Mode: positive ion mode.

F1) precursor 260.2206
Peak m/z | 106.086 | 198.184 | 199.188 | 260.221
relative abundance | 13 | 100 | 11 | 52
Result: Tentatively N,N-bis(2-hydroxyethyl)decanamide, CCCCCCCCCC(=O)N(CCO)CCO (C14H29NO3, [M+H]+). This scan alone may not settle the call. It comes off at 4.6 min.
Ranked candidates for C14H29NO3 [M+H]+: N,N-bis(2-hydroxyethyl)decanamide, CCCCCCCCCC(=O)N(CCO)CCO 0.67 | not listed 0.33

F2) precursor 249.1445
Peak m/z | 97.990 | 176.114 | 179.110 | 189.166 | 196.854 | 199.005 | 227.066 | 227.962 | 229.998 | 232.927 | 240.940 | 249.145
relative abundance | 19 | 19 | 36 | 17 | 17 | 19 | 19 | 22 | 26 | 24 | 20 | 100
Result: Tentative composition C13H22NaO3+. Another ion of the same compound would help confirm this. Some main peaks are unassigned, so the spectrum may be mixed. It comes off at 5.2 min.

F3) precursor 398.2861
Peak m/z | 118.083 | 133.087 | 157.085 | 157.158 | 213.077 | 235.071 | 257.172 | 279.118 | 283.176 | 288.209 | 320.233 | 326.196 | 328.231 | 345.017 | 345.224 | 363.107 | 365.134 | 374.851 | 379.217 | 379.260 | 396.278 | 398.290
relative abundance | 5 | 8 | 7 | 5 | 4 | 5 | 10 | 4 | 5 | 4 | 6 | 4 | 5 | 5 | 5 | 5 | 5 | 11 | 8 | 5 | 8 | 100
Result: Tentative composition C20H41NNaO5+. Another ion of the same compound would help confirm this. It comes off at 5.3 min.

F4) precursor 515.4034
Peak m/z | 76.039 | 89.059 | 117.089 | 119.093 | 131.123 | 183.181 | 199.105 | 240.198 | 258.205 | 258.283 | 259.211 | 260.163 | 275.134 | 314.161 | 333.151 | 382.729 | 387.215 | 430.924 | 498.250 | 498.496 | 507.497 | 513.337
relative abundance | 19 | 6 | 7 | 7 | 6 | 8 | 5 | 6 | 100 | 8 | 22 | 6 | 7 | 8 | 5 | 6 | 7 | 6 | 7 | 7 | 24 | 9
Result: Ion formula C28H55N2O6+; adduct and structure open. This scan alone may not settle the call. It comes off at 5.4 min.

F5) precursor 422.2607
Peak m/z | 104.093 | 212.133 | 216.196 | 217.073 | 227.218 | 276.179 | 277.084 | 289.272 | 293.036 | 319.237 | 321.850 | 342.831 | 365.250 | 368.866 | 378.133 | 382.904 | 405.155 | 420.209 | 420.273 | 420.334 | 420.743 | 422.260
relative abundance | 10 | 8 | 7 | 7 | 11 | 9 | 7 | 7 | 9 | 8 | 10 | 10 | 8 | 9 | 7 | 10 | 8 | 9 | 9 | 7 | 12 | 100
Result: Tentative composition C20H37N3NaO5+. Another ion of the same compound would help confirm this. It comes off at 5.5 min.

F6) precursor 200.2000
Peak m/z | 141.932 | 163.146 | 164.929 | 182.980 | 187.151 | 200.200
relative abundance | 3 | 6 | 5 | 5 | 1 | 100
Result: Tentative composition C12H26NO+. It comes off at 5.6 min.

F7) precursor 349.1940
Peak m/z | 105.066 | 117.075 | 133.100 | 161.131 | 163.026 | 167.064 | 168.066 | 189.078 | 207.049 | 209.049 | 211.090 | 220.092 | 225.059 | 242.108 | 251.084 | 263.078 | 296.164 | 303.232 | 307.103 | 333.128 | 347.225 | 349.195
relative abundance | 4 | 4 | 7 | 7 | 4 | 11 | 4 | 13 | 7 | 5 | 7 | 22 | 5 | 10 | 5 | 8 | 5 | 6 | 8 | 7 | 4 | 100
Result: Candidate ion formulas, none certain: C19H29N2O2S+ (59% of fragment height). It comes off at 6.4 min.

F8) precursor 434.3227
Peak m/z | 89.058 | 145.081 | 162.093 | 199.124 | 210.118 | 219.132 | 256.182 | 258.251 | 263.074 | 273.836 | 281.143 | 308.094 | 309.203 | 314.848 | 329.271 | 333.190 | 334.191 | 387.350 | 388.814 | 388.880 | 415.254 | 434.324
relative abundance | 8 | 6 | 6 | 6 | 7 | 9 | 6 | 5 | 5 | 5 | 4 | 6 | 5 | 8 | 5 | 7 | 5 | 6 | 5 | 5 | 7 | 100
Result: Ion formula C24H45NNaO4+; adduct and structure open. Another ion of the same compound would help confirm this. It comes off at 6.5 min.

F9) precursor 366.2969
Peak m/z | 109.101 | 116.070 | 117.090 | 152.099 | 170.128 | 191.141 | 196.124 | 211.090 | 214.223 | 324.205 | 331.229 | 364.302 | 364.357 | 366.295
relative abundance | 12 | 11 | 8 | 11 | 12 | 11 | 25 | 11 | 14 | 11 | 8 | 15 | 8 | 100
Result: Tentative composition C20H41NNaO3+. Another ion of the same compound would help confirm this. It comes off at 6.6 min.

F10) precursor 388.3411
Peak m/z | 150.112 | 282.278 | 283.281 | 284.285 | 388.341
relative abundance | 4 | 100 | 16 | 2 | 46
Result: Tentative composition C22H46NO4+. It comes off at 6.8 min.
Ranked candidates for C22H45NO4 [M+H]+: N-[2-[2-(2-hydroxyethoxy)ethoxy]ethyl]hexadecanamide, CCCCCCCCCCCCCCCC(=O)NCCOCCOCCO 0.15 | not listed 0.85

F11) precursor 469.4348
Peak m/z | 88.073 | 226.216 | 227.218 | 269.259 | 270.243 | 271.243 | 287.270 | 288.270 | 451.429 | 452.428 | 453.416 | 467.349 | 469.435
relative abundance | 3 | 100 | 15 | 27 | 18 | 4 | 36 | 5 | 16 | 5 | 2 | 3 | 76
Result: Likely N-[2-[dodecanoyl(2-hydroxyethyl)amino]ethyl]dodecanamide, CCCCCCCCCCCC(=O)NCCN(CCO)C(=O)CCCCCCCCCCC or a close isomer (C28H56N2O3, [M+H]+). Class: Fatty Acyls. It comes off at 7.9 min.
Ranked candidates for C28H56N2O3 [M+H]+: N-[2-[dodecanoyl(2-hydroxyethyl)amino]ethyl]dodecanamide, CCCCCCCCCCCC(=O)NCCN(CCO)C(=O)CCCCCCCCCCC 0.72 | not listed 0.28

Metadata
Species: Homo sapiens
MS platform: maXis
Study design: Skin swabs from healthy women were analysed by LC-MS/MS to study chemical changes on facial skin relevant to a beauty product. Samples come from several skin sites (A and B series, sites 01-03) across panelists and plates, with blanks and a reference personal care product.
Material: facial skin swab
Method: C18 reverse phase, ESI positive, maXis
Extract: ethanol-water 1:1
Clinical group: healthy
Data set: Shiseido skin samples
